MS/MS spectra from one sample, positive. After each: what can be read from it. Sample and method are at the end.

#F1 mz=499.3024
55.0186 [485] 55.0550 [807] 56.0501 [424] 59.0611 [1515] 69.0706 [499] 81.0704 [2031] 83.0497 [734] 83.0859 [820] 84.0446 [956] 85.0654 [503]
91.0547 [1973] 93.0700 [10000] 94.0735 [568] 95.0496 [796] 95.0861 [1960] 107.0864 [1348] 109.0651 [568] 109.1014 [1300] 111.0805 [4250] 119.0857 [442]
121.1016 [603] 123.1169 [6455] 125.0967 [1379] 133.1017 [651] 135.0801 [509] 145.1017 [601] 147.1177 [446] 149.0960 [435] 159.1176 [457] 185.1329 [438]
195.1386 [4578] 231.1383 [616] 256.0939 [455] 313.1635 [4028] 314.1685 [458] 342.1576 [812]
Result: Ion formula probably C28H44NaO6+. Confidence 0.83. RT 4.9 min.
Assigned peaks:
- 55.0186 C3H3O+
- 55.0550 C4H7+
- 69.0706 C5H9+
- 81.0704 C6H9+
- 83.0497 C5H7O+
- 83.0859 C6H11+
- 85.0654 C5H9O+
- 91.0547 C7H7+
- 93.0700 C7H9+
- 95.0496 C6H7O+
- 95.0861 C7H11+
- 107.0864 C8H11+
- 109.0651 C7H9O+
- 109.1014 C8H13+
- 111.0805 C7H11O+
- 119.0857 C9H11+
- 121.1016 C9H13+
- 123.1169 C9H15+
- 125.0967 C8H13O+
- 133.1017 C10H13+
- 135.0801 C9H11O+
- 145.1017 C11H13+
- 147.1177 C11H15+
- 149.0960 C10H13O+
- 159.1176 C12H15+
- 185.1329 C14H17+
- 195.1386 C12H19O2+
- 231.1383 C15H19O2+

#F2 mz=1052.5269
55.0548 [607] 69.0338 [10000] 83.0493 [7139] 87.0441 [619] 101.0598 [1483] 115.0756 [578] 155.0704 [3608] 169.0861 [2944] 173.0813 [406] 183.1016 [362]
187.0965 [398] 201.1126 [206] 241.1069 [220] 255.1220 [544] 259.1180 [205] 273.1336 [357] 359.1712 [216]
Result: Low-mass fragments fit 115.0756 C6H11O2+, 87.0441 C4H7O2+, 83.0493 C5H7O+, 69.0338 C4H5O+, 55.0548 C4H7+. RT 5.0 min.

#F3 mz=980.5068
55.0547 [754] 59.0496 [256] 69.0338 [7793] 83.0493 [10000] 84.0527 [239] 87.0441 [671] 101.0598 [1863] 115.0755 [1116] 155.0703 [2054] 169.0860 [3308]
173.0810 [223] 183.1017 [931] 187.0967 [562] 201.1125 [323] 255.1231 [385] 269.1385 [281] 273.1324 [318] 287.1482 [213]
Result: Low-mass fragments fit 115.0755 C6H11O2+, 87.0441 C4H7O2+, 83.0493 C5H7O+, 69.0338 C4H5O+, 55.0547 C4H7+. RT 5.0 min.

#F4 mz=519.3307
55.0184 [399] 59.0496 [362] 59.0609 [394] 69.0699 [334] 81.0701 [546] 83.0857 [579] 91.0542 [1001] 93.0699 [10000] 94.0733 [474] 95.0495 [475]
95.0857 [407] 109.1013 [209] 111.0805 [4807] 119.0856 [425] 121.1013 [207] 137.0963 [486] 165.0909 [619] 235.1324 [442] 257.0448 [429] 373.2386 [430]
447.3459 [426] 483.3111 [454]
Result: Likely formula C30H46O7 ([M+H]+, ion C30H47O7+). Confidence 0.77. RT 5.0 min.
Assigned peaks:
- 81.0701 C6H9+
- 83.0857 C6H11+
- 91.0542 C7H7+
- 93.0699 C7H9+
- 95.0495 C6H7O+
- 95.0857 C7H11+
- 111.0805 C7H11O+
- 119.0856 C9H11+
- 137.0963 C9H13O+
- 165.0909 C10H13O2+
- 235.1324 C14H19O3+
- 257.0448 C14H9O5+
- 373.2386 C23H33O4+
- 447.3459 C28H47O4+ loss of C2O3
- 483.3111 C30H43O5+ loss of 2 H2O
Candidates, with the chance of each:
- Cucurbitacin F, CC(C)(O)C=CC(=O)C(C)(O)C1C(O)CC2(C)C3CC=C4C(CC(O)C(O)C4(C)C)C3(C)C(=O)CC12C as [M+H]+, p=30%
- CCC(O)C(C)C1OC1CC(C)C=CC=C(C)C1OC(=O)C=CCCC(C)(O)C(OC(C)=O)C=CC1C as [M+H]+, p=7%
- Pladienolide B, CCC(O)C(C)C1OC1CC(C)C=CC=C(C)C1OC(=O)CC(O)CCC(C)(O)C(OC(C)=O)C=CC1C as [M+H-H2O]+, p=5%
- CCC(O)C(C)C(O)C(O)CC(C)C=CC=C(C)C1OC(=O)CC(O)CCC(C)(O)C(OC(C)=O)C=CC1C as [M+H-2H2O]+, p=4%
- none of these, p=54%

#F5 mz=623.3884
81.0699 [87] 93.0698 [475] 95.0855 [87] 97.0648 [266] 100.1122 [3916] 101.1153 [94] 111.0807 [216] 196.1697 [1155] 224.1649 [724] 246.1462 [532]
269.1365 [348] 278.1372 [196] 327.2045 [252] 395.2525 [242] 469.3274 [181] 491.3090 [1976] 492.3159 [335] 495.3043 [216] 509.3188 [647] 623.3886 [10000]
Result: Low-mass fragments fit 111.0807 C7H11O+, 100.1122 C6H14N+, 93.0698 C7H9+. RT 5.1 min.

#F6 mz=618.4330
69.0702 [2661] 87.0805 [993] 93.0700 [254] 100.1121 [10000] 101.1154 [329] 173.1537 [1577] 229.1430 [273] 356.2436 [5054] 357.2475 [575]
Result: Ranked ion formulas (unconfirmed): C34H61NNaO7+ (score 0.14, explains 90%). Low-mass fragments fit 100.1121 C6H14N+, 69.0702 C5H9+. RT 5.1 min.

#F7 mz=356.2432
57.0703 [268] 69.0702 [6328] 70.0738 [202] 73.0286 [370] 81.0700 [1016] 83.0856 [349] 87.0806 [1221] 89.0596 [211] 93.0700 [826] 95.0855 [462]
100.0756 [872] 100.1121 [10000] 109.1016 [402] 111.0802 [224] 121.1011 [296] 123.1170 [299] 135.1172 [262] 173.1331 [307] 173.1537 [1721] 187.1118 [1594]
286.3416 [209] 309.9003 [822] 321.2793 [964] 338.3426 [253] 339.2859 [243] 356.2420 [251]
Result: Ion formula probably C19H34NO5+. Confidence 0.59. RT 5.1 min.
Assigned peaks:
- 69.0702 C5H9+
- 81.0700 C6H9+
- 87.0806 C5H11O+
- 93.0700 C7H9+
- 95.0855 C7H11+
- 100.0756 C5H10NO+
- 100.1121 C6H14N+
- 109.1016 C8H13+
- 173.1537 C10H21O2+
- 187.1118 C13H15O+
- 356.2420 C19H34NO5+ (precursor)

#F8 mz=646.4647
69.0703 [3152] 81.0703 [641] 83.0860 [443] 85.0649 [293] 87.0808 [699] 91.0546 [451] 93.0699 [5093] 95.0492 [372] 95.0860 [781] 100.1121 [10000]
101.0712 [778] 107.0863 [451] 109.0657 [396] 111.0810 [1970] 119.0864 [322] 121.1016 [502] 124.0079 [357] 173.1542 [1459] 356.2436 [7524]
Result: Ranked ion formulas (unconfirmed): C38H64NO7+ (score 0.20, explains 93%). Low-mass fragments fit 173.1542 C10H21O2+, 121.1016 C9H13+, 111.0810 C7H11O+, 101.0712 C4H9N2O+, 100.1121 C6H14N+, 95.0860 C7H11+, 93.0699 C7H9+, 87.0808 C5H11O+, 81.0703 C6H9+, 69.0703 C5H9+. RT 5.1 min.

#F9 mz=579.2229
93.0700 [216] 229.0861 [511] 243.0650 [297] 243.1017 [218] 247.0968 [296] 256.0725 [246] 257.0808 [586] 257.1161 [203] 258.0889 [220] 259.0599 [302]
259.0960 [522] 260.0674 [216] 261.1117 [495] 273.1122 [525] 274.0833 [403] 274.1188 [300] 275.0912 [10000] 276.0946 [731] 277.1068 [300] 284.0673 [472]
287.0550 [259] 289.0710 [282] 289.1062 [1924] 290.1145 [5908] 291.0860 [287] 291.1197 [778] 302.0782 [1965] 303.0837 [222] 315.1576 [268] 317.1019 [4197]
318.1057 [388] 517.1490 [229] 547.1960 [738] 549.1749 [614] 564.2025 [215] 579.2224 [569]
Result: The ion at 290.1145 would be the monomer if this is a proton-bound dimer. Ranked ion formulas (unconfirmed): C32H35O10+ (score 0.60, explains 96%). The first would be C32H34O10 as [M+H]+. Assuming C32H35O10+: peaks explained: 549.1749 C30H29O10+, 547.1960 C31H31O9+, 317.1019 C17H17O6+, 289.1062 C16H17O5+, 275.0912 C15H15O5+, 273.1122 C16H17O4+, 261.1117 C15H17O4+, 259.0960 C15H15O4+, 257.0808 C15H13O4+, 229.0861 C14H13O3+. RT 5.2 min.

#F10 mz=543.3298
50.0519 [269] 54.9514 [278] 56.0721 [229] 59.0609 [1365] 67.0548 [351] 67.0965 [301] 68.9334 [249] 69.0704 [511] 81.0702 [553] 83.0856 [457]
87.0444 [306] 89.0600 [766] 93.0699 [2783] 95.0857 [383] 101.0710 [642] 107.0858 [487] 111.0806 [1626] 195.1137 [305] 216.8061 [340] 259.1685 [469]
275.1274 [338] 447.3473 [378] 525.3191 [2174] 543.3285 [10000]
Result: Ranked ion formulas (unconfirmed): C27H47N2O9+ (score 0.10, explains 86%). Losses from the precursor: H2O to 525.3191. Low-mass fragments fit 107.0858 C8H11+, 101.0710 C4H9N2O+, 95.0857 C7H11+, 93.0699 C7H9+, 89.0600 C4H9O2+, 87.0444 C4H7O2+, 83.0856 C6H11+, 81.0702 C6H9+, 69.0704 C5H9+, 67.0548 C5H7+, 59.0609 C2H7N2+. Often a marker: 89.0600 (polyethylene glycol unit); isomers are possible. RT 5.2 min.

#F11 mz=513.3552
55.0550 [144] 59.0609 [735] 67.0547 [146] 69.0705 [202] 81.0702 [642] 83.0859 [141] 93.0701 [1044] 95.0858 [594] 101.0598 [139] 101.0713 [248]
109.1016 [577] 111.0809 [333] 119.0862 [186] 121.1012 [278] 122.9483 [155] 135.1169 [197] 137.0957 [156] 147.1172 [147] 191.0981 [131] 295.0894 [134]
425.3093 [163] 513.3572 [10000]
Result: Ranked ion formulas (unconfirmed): C27H49N2O7+ (score 0.09, explains 89%). Low-mass fragments fit 147.1172 C11H15+, 135.1169 C10H15+, 121.1012 C9H13+, 119.0862 C9H11+, 111.0809 C7H11O+, 109.1016 C8H13+, 101.0713 C4H9N2O+, 95.0858 C7H11+, 93.0701 C7H9+, 83.0859 C6H11+, 81.0702 C6H9+, 69.0705 C5H9+, 67.0547 C5H7+, 59.0609 C2H7N2+, 55.0550 C4H7+. RT 5.3 min.

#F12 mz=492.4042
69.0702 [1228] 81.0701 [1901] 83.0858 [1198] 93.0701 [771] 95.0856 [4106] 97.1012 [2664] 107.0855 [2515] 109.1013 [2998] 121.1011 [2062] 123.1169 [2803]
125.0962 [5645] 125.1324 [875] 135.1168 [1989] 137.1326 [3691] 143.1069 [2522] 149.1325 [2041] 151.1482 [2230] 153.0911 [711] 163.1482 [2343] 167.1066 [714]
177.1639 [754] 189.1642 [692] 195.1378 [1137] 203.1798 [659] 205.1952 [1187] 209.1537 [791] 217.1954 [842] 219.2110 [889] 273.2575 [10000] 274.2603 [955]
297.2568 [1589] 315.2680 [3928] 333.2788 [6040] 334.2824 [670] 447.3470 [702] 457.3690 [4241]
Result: Ion formula probably C30H54NO4+. Confidence 0.78. RT 5.4 min.
Assigned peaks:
- 69.0702 C5H9+
- 81.0701 C6H9+
- 83.0858 C6H11+
- 93.0701 C7H9+
- 95.0856 C7H11+
- 97.1012 C7H13+
- 107.0855 C8H11+
- 109.1013 C8H13+
- 121.1011 C9H13+
- 123.1169 C9H15+
- 125.0962 C8H13O+
- 125.1324 C9H17+
- 135.1168 C10H15+
- 137.1326 C10H17+
- 143.1069 C8H15O2+
- 149.1325 C11H17+
- 151.1482 C11H19+
- 153.0911 C9H13O2+
- 163.1482 C12H19+
- 167.1066 C10H15O2+
- 177.1639 C13H21+
- 189.1642 C14H21+
- 195.1378 C12H19O2+
- 203.1798 C15H23+
- 205.1952 C15H25+
- 209.1537 C13H21O2+
- 217.1954 C16H25+
- 219.2110 C16H27+
- 273.2575 C20H33+
- 315.2680 C22H35O+
- 333.2788 C22H37O2+
- 447.3470 C28H47O4+ loss of C2H7N
- 457.3690 C30H49O3+ loss of H2O + NH3

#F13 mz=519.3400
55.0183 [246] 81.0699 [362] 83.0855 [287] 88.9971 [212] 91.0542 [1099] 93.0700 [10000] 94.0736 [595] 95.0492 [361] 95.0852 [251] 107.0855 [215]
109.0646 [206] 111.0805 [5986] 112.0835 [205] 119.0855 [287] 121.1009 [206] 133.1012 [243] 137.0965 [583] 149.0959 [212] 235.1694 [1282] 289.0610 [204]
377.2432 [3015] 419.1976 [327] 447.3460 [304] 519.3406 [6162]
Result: Low-mass fragments fit 137.0965 C9H13O+, 93.0700 C7H9+, 91.0542 C7H7+. RT 5.4 min.

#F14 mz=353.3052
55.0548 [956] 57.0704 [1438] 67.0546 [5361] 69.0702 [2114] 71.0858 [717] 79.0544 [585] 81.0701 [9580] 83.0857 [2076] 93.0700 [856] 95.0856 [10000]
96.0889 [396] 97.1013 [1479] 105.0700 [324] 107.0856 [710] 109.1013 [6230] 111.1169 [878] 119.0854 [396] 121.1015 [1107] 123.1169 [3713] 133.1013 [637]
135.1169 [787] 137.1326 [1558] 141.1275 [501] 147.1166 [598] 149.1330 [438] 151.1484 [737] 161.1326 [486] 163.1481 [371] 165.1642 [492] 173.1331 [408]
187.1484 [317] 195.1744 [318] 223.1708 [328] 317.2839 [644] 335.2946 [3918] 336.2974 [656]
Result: Probably MG 19:1, C22H42O4, as [M+H-H2O]+. Confidence 0.82. RT 5.5 min.
Assigned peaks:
- 55.0548 C4H7+
- 57.0704 C4H9+
- 67.0546 C5H7+
- 69.0702 C5H9+
- 71.0858 C5H11+
- 79.0544 C6H7+
- 81.0701 C6H9+
- 83.0857 C6H11+
- 93.0700 C7H9+
- 95.0856 C7H11+
- 97.1013 C7H13+
- 107.0856 C8H11+
- 109.1013 C8H13+
- 111.1169 C8H15+
- 121.1015 C9H13+
- 123.1169 C9H15+
- 133.1013 C10H13+
- 135.1169 C10H15+
- 137.1326 C10H17+
- 141.1275 C9H17O+
- 147.1166 C11H15+
- 149.1330 C11H17+
- 151.1484 C11H19+
- 161.1326 C12H17+
- 165.1642 C12H21+
- 173.1331 C13H17+
- 317.2839 C22H37O+ loss of 2 H2O
- 335.2946 C22H39O2+ loss of H2O

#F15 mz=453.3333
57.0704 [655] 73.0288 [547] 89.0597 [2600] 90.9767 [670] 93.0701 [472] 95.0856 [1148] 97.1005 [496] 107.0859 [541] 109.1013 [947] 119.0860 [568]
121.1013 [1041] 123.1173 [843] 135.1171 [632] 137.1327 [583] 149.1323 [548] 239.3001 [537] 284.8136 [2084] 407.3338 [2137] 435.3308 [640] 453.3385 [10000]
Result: Composition C30H45O3+; not identified further. A better scan would help confirm this. Confidence 0.92. RT 5.6 min.
Assigned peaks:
- 57.0704 C4H9+
- 73.0288 C3H5O2+
- 93.0701 C7H9+
- 95.0856 C7H11+
- 97.1005 C7H13+
- 107.0859 C8H11+
- 109.1013 C8H13+
- 119.0860 C9H11+
- 121.1013 C9H13+
- 123.1173 C9H15+
- 135.1171 C10H15+
- 137.1327 C10H17+
- 149.1323 C11H17+
- 453.3385 C30H45O3+ (precursor)

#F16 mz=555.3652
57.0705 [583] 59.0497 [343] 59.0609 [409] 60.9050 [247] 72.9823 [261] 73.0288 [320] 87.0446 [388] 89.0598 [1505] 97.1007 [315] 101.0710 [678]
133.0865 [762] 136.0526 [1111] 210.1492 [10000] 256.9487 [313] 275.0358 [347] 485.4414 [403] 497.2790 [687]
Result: Composition C32H52NaO6+; not identified further. A better scan would help confirm this. Much of the strong signal is not assigned to this ion. RT 5.7 min.

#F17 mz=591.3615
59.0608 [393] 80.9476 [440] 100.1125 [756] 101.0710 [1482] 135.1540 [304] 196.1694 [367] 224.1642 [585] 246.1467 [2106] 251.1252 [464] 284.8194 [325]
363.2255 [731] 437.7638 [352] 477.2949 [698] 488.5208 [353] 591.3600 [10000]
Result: Low-mass fragments fit 101.0710 C4H9N2O+, 100.1125 C6H14N+, 59.0608 C2H7N2+. RT 5.7 min.

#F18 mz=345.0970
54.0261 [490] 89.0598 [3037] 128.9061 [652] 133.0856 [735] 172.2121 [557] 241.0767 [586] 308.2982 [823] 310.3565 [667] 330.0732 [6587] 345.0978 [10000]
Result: Likely formula C18H16O7 ([M+H]+, ion C18H17O7+). Class: Flavonoids. Confidence 0.73. RT 6.2 min.
Assigned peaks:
- 89.0598 C4H9O2+
- 330.0732 C17H14O7+•
- 345.0978 C18H17O7+ (precursor)
Candidates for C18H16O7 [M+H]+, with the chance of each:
- Eupatilin, COc1ccc(-c2cc(=O)c3c(O)c(OC)c(O)cc3o2)cc1OC, p=11%
- Eupatorin, COc1ccc(-c2cc(=O)c3c(O)c(OC)c(OC)cc3o2)cc1O, p=7%
- Cirsilineol, COc1cc(-c2cc(=O)c3c(O)c(OC)c(OC)cc3o2)ccc1O, p=6%
- Pachypodol, COc1cc(O)c2c(=O)c(OC)c(-c3ccc(O)c(OC)c3)oc2c1, p=3%
- none of these, p=73%

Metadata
Source given for the study: environmental samples
Instrument: Q Exactive
Preparation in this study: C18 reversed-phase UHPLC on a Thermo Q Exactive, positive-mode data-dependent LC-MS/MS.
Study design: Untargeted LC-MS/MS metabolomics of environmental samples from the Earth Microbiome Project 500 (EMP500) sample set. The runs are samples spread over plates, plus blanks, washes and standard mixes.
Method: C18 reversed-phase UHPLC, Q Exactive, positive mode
Study: EMP 500 Metabolomics
Accession: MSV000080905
